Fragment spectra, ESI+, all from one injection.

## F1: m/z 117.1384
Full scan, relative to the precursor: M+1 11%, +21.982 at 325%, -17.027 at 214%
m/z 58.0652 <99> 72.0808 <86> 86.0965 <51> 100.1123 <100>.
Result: C6H17N2+; most likely C6H16N2 as [M+H]+. No structure assigned. Class: Organonitrogen compounds. Estimated probability 0.73. Retention time: 714 s. CE 50.
Annotated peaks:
  m/z 58.0652 C3H8N+ loss of C3H9N
  m/z 72.0808 C4H10N+ loss of C2H7N
  m/z 86.0965 C5H12N+ loss of CH5N
  m/z 100.1123 C6H14N+ loss of NH3

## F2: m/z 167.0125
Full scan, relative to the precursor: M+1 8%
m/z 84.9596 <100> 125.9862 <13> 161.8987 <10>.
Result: Probably not a sample metabolite as such: calcium adduct ion, CaC5H7N2O2+. A better scan would help confirm this. Estimated probability 0.87. Retention time: 715 s. CE 50.

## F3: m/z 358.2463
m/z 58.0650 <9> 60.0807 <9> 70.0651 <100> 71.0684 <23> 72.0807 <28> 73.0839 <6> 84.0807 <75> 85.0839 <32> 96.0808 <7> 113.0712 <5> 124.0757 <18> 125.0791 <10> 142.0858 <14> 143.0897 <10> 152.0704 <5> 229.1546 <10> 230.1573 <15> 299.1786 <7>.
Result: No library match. No formula scored well. Fragments with one fitting formula: 142.0858 C7H12NO2+, 124.0757 C7H10NO+, 113.0712 C5H9N2O+, 96.0808 C6H10N+, 84.0807 C5H10N+, 72.0807 C4H10N+, 70.0651 C4H8N+, 60.0807 C3H10N+, 58.0650 C3H8N+. The spectrum may be mixed. Retention time: 715 s. CE 50.

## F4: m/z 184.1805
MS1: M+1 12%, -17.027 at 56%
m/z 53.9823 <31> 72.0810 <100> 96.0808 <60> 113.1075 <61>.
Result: C10H22N3+; most likely C10H21N3 as [M+H]+. No structure assigned. Estimated probability 0.78. Retention time: 715 s. CE 50.
Candidates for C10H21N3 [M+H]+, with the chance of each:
  N'-(3,4,5,6-tetrahydro-2H-azepin-7-yl)butane-1,4-diamine, NCCCCNC1=NCCCCC1, p=10%
  not listed, p=90%
Annotated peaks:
  m/z 72.0810 C4H10N+
  m/z 96.0808 C6H10N+ loss of C4H12N2
  m/z 113.1075 C6H13N2+ loss of C4H9N

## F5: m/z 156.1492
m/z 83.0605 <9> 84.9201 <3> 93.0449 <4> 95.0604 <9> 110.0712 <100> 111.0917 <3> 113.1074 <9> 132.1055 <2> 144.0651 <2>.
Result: Composition C8H18N3+; not identified further. A better scan would help confirm this. Some main peaks are unassigned, so the spectrum may be mixed. The spectrum may be mixed. Retention time: 715 s. CE 50.

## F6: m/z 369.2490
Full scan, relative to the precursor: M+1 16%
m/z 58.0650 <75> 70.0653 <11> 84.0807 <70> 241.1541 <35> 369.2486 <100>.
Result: Ion formula probably C18H33N4O4+. Estimated probability 0.77. Retention time: 715 s. CE 50.
Annotated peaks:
  m/z 58.0650 C3H8N+
  m/z 70.0653 C4H8N+
  m/z 84.0807 C5H10N+
  m/z 241.1541 C12H21N2O3+
  m/z 369.2486 C18H33N4O4+ (precursor)

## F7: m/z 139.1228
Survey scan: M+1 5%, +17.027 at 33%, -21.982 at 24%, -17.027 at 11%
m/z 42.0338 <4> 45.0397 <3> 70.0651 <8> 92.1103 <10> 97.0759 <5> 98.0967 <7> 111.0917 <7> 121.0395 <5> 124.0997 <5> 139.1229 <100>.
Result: Composition C8H15N2+; not identified further. Estimated probability 1.00. Retention time: 715 s. CE 50.
Annotated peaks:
  m/z 42.0338 C2H4N+ loss of C6H11N
  m/z 70.0651 C4H8N+ loss of C4H7N
  m/z 97.0759 C5H9N2+ loss of C3H6
  m/z 98.0967 C6H12N+ loss of C2H3N
  m/z 111.0917 C6H11N2+ loss of C2H4
  m/z 139.1229 C8H15N2+ (precursor)

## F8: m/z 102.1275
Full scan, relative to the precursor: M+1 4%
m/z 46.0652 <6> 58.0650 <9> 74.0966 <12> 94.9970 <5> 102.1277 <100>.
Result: [M+H]+ of C6H15N, probably Triethylamine, CCN(CC)CC. Class: Organonitrogen compounds. Estimated probability 0.71. Retention time: 716 s. CE 50.
Candidates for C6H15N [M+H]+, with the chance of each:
  Triethylamine, CCN(CC)CC, p=71%
  not listed, p=29%
Annotated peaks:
  m/z 46.0652 C2H8N+ loss of C4H8
  m/z 58.0650 C3H8N+ loss of C3H8
  m/z 74.0966 C4H12N+ loss of C2H4
  m/z 102.1277 C6H16N+ (precursor)

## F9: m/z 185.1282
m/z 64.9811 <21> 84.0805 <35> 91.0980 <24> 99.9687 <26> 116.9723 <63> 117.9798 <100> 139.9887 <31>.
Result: Composition C9H17N2O2+; not identified further. A better scan would help confirm this. Some main peaks are unassigned, so the spectrum may be mixed. The spectrum may be mixed. Retention time: 716 s. CE 50.

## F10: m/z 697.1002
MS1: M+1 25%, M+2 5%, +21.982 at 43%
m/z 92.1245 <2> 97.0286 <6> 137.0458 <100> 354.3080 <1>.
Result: Composition C20H27N8O16P2+; not identified further. A better scan would help confirm this. Estimated probability 0.97. Retention time: 716 s. CE 50.
Candidates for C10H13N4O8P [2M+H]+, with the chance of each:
  Inosine-5'-monophosphate, O=c1nc[nH]c2c1ncn2C1OC(COP(=O)(O)O)C(O)C1O, p=30%
  not listed, p=70%
Annotated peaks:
  m/z 97.0286 C5H5O2+
  m/z 137.0458 C5H5N4O+

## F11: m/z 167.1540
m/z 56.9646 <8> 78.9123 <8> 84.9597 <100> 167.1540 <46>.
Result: Ion formula probably C10H19N2+. Some main peaks are unassigned, so the spectrum may be mixed. The spectrum may be mixed. Retention time: 717 s. CE 50.

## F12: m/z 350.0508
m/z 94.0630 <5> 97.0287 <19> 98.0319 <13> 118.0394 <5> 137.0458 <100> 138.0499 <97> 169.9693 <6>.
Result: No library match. No formula scored well. Fragments with one fitting formula: 137.0458 C5H5N4O+, 97.0287 C5H5O2+. The spectrum may be mixed. Retention time: 717 s. CE 50.

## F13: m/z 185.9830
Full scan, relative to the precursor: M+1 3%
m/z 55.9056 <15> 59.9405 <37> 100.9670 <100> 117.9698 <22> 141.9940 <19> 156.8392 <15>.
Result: Reads as inorganic or metal-containing ion. Estimated probability 0.80. Retention time: 717 s. CE 50.

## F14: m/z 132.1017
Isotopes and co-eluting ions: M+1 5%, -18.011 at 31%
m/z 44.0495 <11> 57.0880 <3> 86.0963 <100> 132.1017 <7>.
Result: C6H14NO2+; most likely C6H13NO2 as [M+H]+. No structure assigned. Class: Carboxylic acids and derivatives. Estimated probability 0.85. Retention time: 717 s. CE 50.
Candidates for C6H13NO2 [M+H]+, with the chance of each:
  Isoleucine, CCC(C)C(N)C(=O)O, p=28%
  Leucine, CC(C)CC(N)C(=O)O, p=4%
  not listed, p=68%
Annotated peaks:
  m/z 44.0495 C2H6N+ loss of C4H8O2
  m/z 86.0963 C5H12N+ loss of CH2O2
  m/z 132.1017 C6H14NO2+ (precursor)

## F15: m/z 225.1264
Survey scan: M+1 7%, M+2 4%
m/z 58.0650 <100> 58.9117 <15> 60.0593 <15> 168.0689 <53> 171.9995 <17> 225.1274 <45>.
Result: C8H21N2O3S+; most likely C8H20N2O3S as [M+H]+. No structure assigned. Estimated probability 0.72. Retention time: 717 s. CE 50.
Annotated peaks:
  m/z 58.0650 C3H8N+
  m/z 168.0689 C5H14NO3S+ loss of C3H7N
  m/z 225.1274 C8H21N2O3S+ (precursor)

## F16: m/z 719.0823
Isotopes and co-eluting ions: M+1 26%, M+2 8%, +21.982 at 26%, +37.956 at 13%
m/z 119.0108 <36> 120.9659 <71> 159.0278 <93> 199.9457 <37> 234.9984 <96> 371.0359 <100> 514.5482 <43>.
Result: Composition C20H26N8NaO16P2+; not identified further. Class: Purine nucleotides. Estimated probability 0.98. Retention time: 717 s. CE 50.

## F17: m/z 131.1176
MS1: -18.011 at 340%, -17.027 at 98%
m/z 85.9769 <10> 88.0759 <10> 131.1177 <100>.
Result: C6H15N2O+; most likely C6H14N2O as [M+H]+. No structure assigned. A better scan would help confirm this. Estimated probability 0.82. Retention time: 717 s. CE 50.
Candidates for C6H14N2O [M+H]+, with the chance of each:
  1-Piperazineethanol, OCCN1CCNCC1, p=23%
  not listed, p=77%
Annotated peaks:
  m/z 88.0759 C4H10NO+ loss of C2H5N
  m/z 131.1177 C6H15N2O+ (precursor)

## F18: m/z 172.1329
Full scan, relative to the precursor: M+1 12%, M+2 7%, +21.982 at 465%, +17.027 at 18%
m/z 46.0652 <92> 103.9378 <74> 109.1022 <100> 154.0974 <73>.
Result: Composition C9H18NO2+; not identified further. Retention time: 718 s. CE 50.

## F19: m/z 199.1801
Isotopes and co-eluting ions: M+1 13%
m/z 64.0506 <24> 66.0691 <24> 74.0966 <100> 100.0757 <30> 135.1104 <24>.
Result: C11H23N2O+; most likely C11H22N2O as [M+H]+. No structure assigned. Class: Organic carbonic acids and derivatives. Estimated probability 0.76. Retention time: 718 s. CE 50.
Candidates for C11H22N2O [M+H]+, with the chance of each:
  3-cyclohexyl-1,1-diethylurea, CCN(CC)C(=O)NC1CCCCC1, p=37%
  not listed, p=63%
Annotated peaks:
  m/z 74.0966 C4H12N+
  m/z 100.0757 C5H10NO+ loss of C6H13N

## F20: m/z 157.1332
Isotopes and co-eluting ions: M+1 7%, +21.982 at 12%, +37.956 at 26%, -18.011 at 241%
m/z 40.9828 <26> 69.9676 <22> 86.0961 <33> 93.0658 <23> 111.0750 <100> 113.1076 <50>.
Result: Ion formula probably C8H17N2O+. Some main peaks are unassigned, so the spectrum may be mixed. Retention time: 718 s. CE 50.

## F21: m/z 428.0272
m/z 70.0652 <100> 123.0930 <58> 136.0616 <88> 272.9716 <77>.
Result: Reads as inorganic or metal-containing ion. A better scan would help confirm this. Estimated probability 0.78. The spectrum may be mixed. Retention time: 718 s. CE 50.

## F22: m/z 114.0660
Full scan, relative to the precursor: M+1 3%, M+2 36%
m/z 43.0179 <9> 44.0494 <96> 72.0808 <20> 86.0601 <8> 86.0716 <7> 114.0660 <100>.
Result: [M+H]+ of C4H7N3O, probably Creatinine, CN1CC(=O)NC1=N. Class: Carboxylic acids and derivatives. Estimated probability 0.87. Retention time: 718 s. CE 50.
Candidates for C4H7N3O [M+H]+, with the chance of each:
  Creatinine, CN1CC(=O)NC1=N, p=87%
  not listed, p=13%
Annotated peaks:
  m/z 43.0179 C2H3O+ loss of C2H5N3
  m/z 44.0494 C2H6N+ loss of C2H2N2O
  m/z 86.0716 C3H8N3+ loss of CO
  m/z 114.0660 C4H8N3O+ (precursor)

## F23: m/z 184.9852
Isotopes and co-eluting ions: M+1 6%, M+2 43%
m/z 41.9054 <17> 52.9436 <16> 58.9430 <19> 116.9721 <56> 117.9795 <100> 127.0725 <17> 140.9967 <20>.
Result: Reads as inorganic or metal-containing ion. Estimated probability 0.80. Retention time: 718 s. CE 50.

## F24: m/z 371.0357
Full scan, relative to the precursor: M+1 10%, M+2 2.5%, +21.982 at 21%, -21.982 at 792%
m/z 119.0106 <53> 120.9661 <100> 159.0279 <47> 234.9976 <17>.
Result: [M+Na]+ of C10H13N4O8P, probably Inosine-5'-monophosphate, O=c1nc[nH]c2c1ncn2C1OC(COP(=O)(O)O)C(O)C1O. Class: Purine nucleotides. Estimated probability 0.74. Retention time: 719 s. CE 50.
Candidates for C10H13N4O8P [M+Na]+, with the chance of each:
  Inosine-5'-monophosphate, O=c1nc[nH]c2c1ncn2C1OC(COP(=O)(O)O)C(O)C1O, p=74%
  not listed, p=26%
Annotated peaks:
  m/z 119.0106 C5H4NaO2+

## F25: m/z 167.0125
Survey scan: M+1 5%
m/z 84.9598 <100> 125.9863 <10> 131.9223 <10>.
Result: Reads as inorganic or metal-containing ion. A better scan would help confirm this. Estimated probability 0.78. Retention time: 719 s. CE 50.

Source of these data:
MS platform: Thermo Orbitrap Exploris 240
Sample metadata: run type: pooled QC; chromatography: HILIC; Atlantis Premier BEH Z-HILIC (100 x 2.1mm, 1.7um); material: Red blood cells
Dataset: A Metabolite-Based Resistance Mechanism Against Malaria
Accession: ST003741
